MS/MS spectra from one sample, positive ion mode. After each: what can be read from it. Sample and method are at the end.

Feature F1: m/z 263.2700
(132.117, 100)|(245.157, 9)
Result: Ion formula probably C14H35N2O2+. This scan alone may not settle the call. Much of the strong signal is not assigned to this ion. Retention 1482 s.

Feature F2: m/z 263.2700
(132.139, 100) <C7H18NO+>|(104.992, 9)|(245.226, 2)|(245.118, 2)
Result: Ion formula probably C14H35N2O2+. (p = 0.74). Retention 1482 s.

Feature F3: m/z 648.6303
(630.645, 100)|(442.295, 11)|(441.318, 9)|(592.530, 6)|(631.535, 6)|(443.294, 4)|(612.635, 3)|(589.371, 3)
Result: Ion formula probably C42H82NO3+. This scan alone may not settle the call. Retention 1478 s.

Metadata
Mass spectrometer: LTQ Velos ETD
Sample: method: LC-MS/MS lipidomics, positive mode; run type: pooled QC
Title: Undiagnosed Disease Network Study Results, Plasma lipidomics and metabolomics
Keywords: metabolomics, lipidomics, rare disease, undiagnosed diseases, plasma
